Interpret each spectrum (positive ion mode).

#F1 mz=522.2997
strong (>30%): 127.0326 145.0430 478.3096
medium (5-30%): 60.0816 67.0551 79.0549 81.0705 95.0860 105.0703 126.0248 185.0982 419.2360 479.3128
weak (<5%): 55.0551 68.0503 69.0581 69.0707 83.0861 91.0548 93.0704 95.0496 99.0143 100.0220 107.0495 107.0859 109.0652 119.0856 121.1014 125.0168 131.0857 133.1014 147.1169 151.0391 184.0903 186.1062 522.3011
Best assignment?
Candidate ion formulas, none certain: C27H44N3O5S+ (score 0.31, explains 77%). Losses from the precursor: CO2 to 478.3096. Small ions: 105.0703 C8H9+, 95.0860 C7H11+, 81.0705 C6H9+. CE 27.5.

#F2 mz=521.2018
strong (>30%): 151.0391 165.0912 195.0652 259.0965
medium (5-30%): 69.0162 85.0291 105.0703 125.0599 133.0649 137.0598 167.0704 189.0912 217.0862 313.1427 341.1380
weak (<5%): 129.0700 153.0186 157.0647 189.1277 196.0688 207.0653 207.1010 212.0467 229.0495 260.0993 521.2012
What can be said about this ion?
Ion C26H33O11+, likely [M+H]+ of C26H32O11; structure open. (p = 0.80). CE 27.5.
Annotated peaks: 85.0291 = C4H5O2+; 105.0703 = C8H9+; 125.0599 = C7H9O2+; 133.0649 = C9H9O+; 137.0598 = C8H9O2+; 151.0391 = C8H7O3+; 153.0186 = C7H5O4+; 165.0912 = C10H13O2+; 167.0704 = C9H11O3+; 189.0912 = C12H13O2+; 189.1277 = C13H17O+; 195.0652 = C10H11O4+; 217.0862 = C13H13O3+; 259.0965 = C15H15O4+; 341.1380 = C20H21O5+; 521.2012 = C26H33O11+ (precursor)

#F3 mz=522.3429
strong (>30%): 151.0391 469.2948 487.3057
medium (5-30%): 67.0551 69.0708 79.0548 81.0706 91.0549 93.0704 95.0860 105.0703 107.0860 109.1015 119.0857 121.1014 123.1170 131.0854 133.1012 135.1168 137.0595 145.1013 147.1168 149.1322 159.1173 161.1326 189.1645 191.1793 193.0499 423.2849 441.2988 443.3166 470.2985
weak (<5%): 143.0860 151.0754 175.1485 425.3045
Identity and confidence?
Tentative composition C29H48NO7+. (p = 0.84). CE 27.5.
Annotated peaks: 67.0551 = C5H7+; 69.0708 = C5H9+; 79.0548 = C6H7+; 81.0706 = C6H9+; 91.0549 = C7H7+; 93.0704 = C7H9+; 95.0860 = C7H11+; 105.0703 = C8H9+; 107.0860 = C8H11+; 109.1015 = C8H13+; 119.0857 = C9H11+; 121.1014 = C9H13+; 123.1170 = C9H15+; 131.0854 = C10H11+; 133.1012 = C10H13+; 135.1168 = C10H15+; 137.0595 = C8H9O2+; 143.0860 = C11H11+; 145.1013 = C11H13+; 147.1168 = C11H15+; 149.1322 = C11H17+; 151.0391 = C8H7O3+; 151.0754 = C9H11O2+; 159.1173 = C12H15+; 161.1326 = C12H17+; 175.1485 = C13H19+; 189.1645 = C14H21+; 191.1793 = C14H23+; 193.0499 = C10H9O4+; 425.3045 = C28H41O3+; 443.3166 = C28H43O4+; 469.2948 = C29H41O5+; 487.3057 = C29H43O6+

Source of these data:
Organism listed for the study: Callistemon rigidus
Mass spectrometer: Q Exactive
Title: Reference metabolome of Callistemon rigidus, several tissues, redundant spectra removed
